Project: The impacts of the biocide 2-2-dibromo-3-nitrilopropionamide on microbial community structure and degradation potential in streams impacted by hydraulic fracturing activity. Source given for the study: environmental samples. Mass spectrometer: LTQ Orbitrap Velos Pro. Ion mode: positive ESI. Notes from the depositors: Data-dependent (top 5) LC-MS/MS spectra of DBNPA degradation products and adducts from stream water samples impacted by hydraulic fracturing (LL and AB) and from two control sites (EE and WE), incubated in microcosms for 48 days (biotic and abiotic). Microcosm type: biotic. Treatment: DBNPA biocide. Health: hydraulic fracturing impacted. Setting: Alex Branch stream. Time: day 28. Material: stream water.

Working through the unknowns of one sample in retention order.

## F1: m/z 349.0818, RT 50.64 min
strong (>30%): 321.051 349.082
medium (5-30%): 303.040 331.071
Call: Neutral losses: H2O to 331.071, C2H4 to 321.051, C2H6O to 303.040. Candidate ion formulas, none certain: C19H13N2O5+ (89% of fragment height); C17H18O6P+ (85% of fragment height). If right, neutral C19H12N2O5, [M+H]+. Assuming C19H13N2O5+: fragment formulas: 331.071 C19H11N2O4+, 321.051 C17H9N2O5+.

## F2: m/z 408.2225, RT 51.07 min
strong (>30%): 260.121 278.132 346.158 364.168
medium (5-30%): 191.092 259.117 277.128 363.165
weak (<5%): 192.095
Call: Ion formula probably C18H34NO9+. This scan alone may not settle the call. Some main peaks are unassigned, so the spectrum may be mixed.

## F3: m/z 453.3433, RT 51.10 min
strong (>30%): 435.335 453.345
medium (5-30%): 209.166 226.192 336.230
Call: Tentatively O=C1CCCCC(=O)NCCCCCCNC(=O)CCCCC(=O)NCCCCCCN1 (C24H44N4O4, [M+H]+). Class: Lactams. Confidence 0.64.
Ranked candidates for C24H44N4O4 [M+H]+: O=C1CCCCC(=O)NCCCCCCNC(=O)CCCCC(=O)NCCCCCCN1 (0.64) | O=C1CCCCCNC(=O)CCCCCNC(=O)CCCCCNC(=O)CCCCCN1 (0.08) | none of these (0.28)
Peak assignments: m/z 209.166 C12H21N2O+ | m/z 226.192 C12H24N3O+ | m/z 435.335 C24H43N4O3+ | m/z 453.345 precursor

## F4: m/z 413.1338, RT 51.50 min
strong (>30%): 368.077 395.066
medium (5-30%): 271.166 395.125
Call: Neutral losses: H2O to 395.125, C2H7N to 368.077.

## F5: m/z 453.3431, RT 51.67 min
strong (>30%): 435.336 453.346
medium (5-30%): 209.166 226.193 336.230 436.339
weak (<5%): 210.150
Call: Tentatively O=C1CCCCC(=O)NCCCCCCNC(=O)CCCCC(=O)NCCCCCCN1 (C24H44N4O4, [M+H]+). Class: Lactams. Confidence 0.65.
Ranked candidates for C24H44N4O4 [M+H]+: O=C1CCCCC(=O)NCCCCCCNC(=O)CCCCC(=O)NCCCCCCN1 (0.65) | O=C1CCCCCNC(=O)CCCCCNC(=O)CCCCCNC(=O)CCCCCN1 (0.08) | none of these (0.27)
Peak assignments: m/z 209.166 C12H21N2O+ | m/z 210.150 C12H20NO2+ | m/z 435.336 C24H43N4O3+ | m/z 453.346 precursor

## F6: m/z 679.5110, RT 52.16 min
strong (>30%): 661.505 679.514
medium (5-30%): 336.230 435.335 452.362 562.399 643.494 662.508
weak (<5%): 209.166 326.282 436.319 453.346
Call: Tentatively O=C1CCCCC(=O)NCCCCCCNC(=O)CCCCC(=O)NCCCCCCNC(=O)CCCCC(=O)NCCCCCCN1 (C36H66N6O6, [M+H]+). Confidence 0.64.
Ranked candidates for C36H66N6O6 [M+H]+: O=C1CCCCC(=O)NCCCCCCNC(=O)CCCCC(=O)NCCCCCCNC(=O)CCCCC(=O)NCCCCCCN1 (0.64) | none of these (0.36)
Peak assignments: m/z 209.166 C12H21N2O+ | m/z 435.335 C24H43N4O3+ | m/z 436.319 C24H42N3O4+ | m/z 452.362 C24H46N5O3+ | m/z 453.346 C24H45N4O4+ | m/z 643.494 C36H63N6O4+ | m/z 661.505 C36H65N6O5+ | m/z 679.514 precursor

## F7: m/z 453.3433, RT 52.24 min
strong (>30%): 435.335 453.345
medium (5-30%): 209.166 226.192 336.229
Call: Tentatively O=C1CCCCC(=O)NCCCCCCNC(=O)CCCCC(=O)NCCCCCCN1 (C24H44N4O4, [M+H]+). Confidence 0.64.
Ranked candidates for C24H44N4O4 [M+H]+: O=C1CCCCC(=O)NCCCCCCNC(=O)CCCCC(=O)NCCCCCCN1 (0.64) | O=C1CCCCCNC(=O)CCCCCNC(=O)CCCCCNC(=O)CCCCCN1 (0.08) | none of these (0.28)
Peak assignments: m/z 209.166 C12H21N2O+ | m/z 226.192 C12H24N3O+ | m/z 435.335 C24H43N4O3+ | m/z 453.345 precursor

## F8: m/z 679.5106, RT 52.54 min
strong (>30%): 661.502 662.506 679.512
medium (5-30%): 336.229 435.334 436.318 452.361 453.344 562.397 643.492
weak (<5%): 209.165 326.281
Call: Tentatively O=C1CCCCC(=O)NCCCCCCNC(=O)CCCCC(=O)NCCCCCCNC(=O)CCCCC(=O)NCCCCCCN1 (C36H66N6O6, [M+H]+). Confidence 0.63.
Ranked candidates for C36H66N6O6 [M+H]+: O=C1CCCCC(=O)NCCCCCCNC(=O)CCCCC(=O)NCCCCCCNC(=O)CCCCC(=O)NCCCCCCN1 (0.63) | none of these (0.37)
Peak assignments: m/z 209.165 C12H21N2O+ | m/z 326.281 C18H36N3O2+ | m/z 336.229 C18H30N3O3+ | m/z 435.334 C24H43N4O3+ | m/z 436.318 C24H42N3O4+ | m/z 452.361 C24H46N5O3+ | m/z 453.344 C24H45N4O4+ | m/z 562.397 C30H52N5O5+ | m/z 643.492 C36H63N6O4+ | m/z 661.502 C36H65N6O5+ | m/z 679.512 precursor

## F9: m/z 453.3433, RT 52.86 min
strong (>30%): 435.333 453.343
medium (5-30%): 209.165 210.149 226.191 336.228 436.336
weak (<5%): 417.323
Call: Tentatively O=C1CCCCC(=O)NCCCCCCNC(=O)CCCCC(=O)NCCCCCCN1 (C24H44N4O4, [M+H]+). Class: Lactams. Confidence 0.65.
Ranked candidates for C24H44N4O4 [M+H]+: O=C1CCCCC(=O)NCCCCCCNC(=O)CCCCC(=O)NCCCCCCN1 (0.65) | O=C1CCCCCNC(=O)CCCCCNC(=O)CCCCCNC(=O)CCCCCN1 (0.08) | none of these (0.27)
Peak assignments: m/z 209.165 C12H21N2O+ | m/z 210.149 C12H20NO2+ | m/z 226.191 C12H24N3O+ | m/z 336.228 C18H30N3O3+ | m/z 417.323 C24H41N4O2+ | m/z 435.333 C24H43N4O3+ | m/z 453.343 precursor

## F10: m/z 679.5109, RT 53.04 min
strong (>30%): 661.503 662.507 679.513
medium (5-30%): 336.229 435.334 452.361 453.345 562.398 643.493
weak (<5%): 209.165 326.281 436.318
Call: Tentatively O=C1CCCCC(=O)NCCCCCCNC(=O)CCCCC(=O)NCCCCCCNC(=O)CCCCC(=O)NCCCCCCN1 (C36H66N6O6, [M+H]+). Confidence 0.63.
Ranked candidates for C36H66N6O6 [M+H]+: O=C1CCCCC(=O)NCCCCCCNC(=O)CCCCC(=O)NCCCCCCNC(=O)CCCCC(=O)NCCCCCCN1 (0.63) | none of these (0.37)
Peak assignments: m/z 209.165 C12H21N2O+ | m/z 326.281 C18H36N3O2+ | m/z 336.229 C18H30N3O3+ | m/z 435.334 C24H43N4O3+ | m/z 436.318 C24H42N3O4+ | m/z 452.361 C24H46N5O3+ | m/z 453.345 C24H45N4O4+ | m/z 562.398 C30H52N5O5+ | m/z 643.493 C36H63N6O4+ | m/z 661.503 C36H65N6O5+ | m/z 679.513 precursor

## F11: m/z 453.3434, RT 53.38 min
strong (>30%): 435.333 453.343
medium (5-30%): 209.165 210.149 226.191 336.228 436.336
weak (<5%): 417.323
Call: Tentatively O=C1CCCCC(=O)NCCCCCCNC(=O)CCCCC(=O)NCCCCCCN1 (C24H44N4O4, [M+H]+). Class: Lactams. Confidence 0.65.
Ranked candidates for C24H44N4O4 [M+H]+: O=C1CCCCC(=O)NCCCCCCNC(=O)CCCCC(=O)NCCCCCCN1 (0.65) | O=C1CCCCCNC(=O)CCCCCNC(=O)CCCCCNC(=O)CCCCCN1 (0.08) | none of these (0.27)
Peak assignments: m/z 209.165 C12H21N2O+ | m/z 210.149 C12H20NO2+ | m/z 226.191 C12H24N3O+ | m/z 336.228 C18H30N3O3+ | m/z 417.323 C24H41N4O2+ | m/z 435.333 C24H43N4O3+ | m/z 453.343 precursor

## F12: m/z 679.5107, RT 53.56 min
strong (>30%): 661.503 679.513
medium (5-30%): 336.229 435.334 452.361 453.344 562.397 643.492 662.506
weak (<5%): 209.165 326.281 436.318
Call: Tentatively O=C1CCCCC(=O)NCCCCCCNC(=O)CCCCC(=O)NCCCCCCNC(=O)CCCCC(=O)NCCCCCCN1 (C36H66N6O6, [M+H]+). Confidence 0.64.
Ranked candidates for C36H66N6O6 [M+H]+: O=C1CCCCC(=O)NCCCCCCNC(=O)CCCCC(=O)NCCCCCCNC(=O)CCCCC(=O)NCCCCCCN1 (0.64) | none of these (0.36)
Peak assignments: m/z 209.165 C12H21N2O+ | m/z 326.281 C18H36N3O2+ | m/z 336.229 C18H30N3O3+ | m/z 435.334 C24H43N4O3+ | m/z 436.318 C24H42N3O4+ | m/z 452.361 C24H46N5O3+ | m/z 453.344 C24H45N4O4+ | m/z 562.397 C30H52N5O5+ | m/z 643.492 C36H63N6O4+ | m/z 661.503 C36H65N6O5+ | m/z 679.513 precursor

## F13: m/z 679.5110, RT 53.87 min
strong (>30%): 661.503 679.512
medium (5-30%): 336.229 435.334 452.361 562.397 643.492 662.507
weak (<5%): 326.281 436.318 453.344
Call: Tentatively O=C1CCCCC(=O)NCCCCCCNC(=O)CCCCC(=O)NCCCCCCNC(=O)CCCCC(=O)NCCCCCCN1 (C36H66N6O6, [M+H]+). Confidence 0.64.
Ranked candidates for C36H66N6O6 [M+H]+: O=C1CCCCC(=O)NCCCCCCNC(=O)CCCCC(=O)NCCCCCCNC(=O)CCCCC(=O)NCCCCCCN1 (0.64) | none of these (0.36)
Peak assignments: m/z 326.281 C18H36N3O2+ | m/z 336.229 C18H30N3O3+ | m/z 435.334 C24H43N4O3+ | m/z 436.318 C24H42N3O4+ | m/z 452.361 C24H46N5O3+ | m/z 453.344 C24H45N4O4+ | m/z 562.397 C30H52N5O5+ | m/z 643.492 C36H63N6O4+ | m/z 661.503 C36H65N6O5+ | m/z 679.512 precursor

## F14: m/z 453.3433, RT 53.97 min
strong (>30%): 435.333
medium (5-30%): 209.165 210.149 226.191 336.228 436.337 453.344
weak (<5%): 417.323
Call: Tentatively O=C1CCCCC(=O)NCCCCCCNC(=O)CCCCC(=O)NCCCCCCN1 (C24H44N4O4, [M+H]+). Class: Lactams. Confidence 0.65.
Ranked candidates for C24H44N4O4 [M+H]+: O=C1CCCCC(=O)NCCCCCCNC(=O)CCCCC(=O)NCCCCCCN1 (0.65) | O=C1CCCCCNC(=O)CCCCCNC(=O)CCCCCNC(=O)CCCCCN1 (0.08) | none of these (0.27)
Peak assignments: m/z 209.165 C12H21N2O+ | m/z 210.149 C12H20NO2+ | m/z 226.191 C12H24N3O+ | m/z 336.228 C18H30N3O3+ | m/z 417.323 C24H41N4O2+ | m/z 435.333 C24H43N4O3+ | m/z 453.344 precursor

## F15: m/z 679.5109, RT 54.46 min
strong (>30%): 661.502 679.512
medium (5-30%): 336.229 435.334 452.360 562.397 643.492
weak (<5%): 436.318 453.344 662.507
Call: Tentatively O=C1CCCCC(=O)NCCCCCCNC(=O)CCCCC(=O)NCCCCCCNC(=O)CCCCC(=O)NCCCCCCN1 (C36H66N6O6, [M+H]+). Confidence 0.64.
Ranked candidates for C36H66N6O6 [M+H]+: O=C1CCCCC(=O)NCCCCCCNC(=O)CCCCC(=O)NCCCCCCNC(=O)CCCCC(=O)NCCCCCCN1 (0.64) | none of these (0.36)
Peak assignments: m/z 336.229 C18H30N3O3+ | m/z 435.334 C24H43N4O3+ | m/z 436.318 C24H42N3O4+ | m/z 452.360 C24H46N5O3+ | m/z 453.344 C24H45N4O4+ | m/z 562.397 C30H52N5O5+ | m/z 643.492 C36H63N6O4+ | m/z 661.502 C36H65N6O5+ | m/z 679.512 precursor
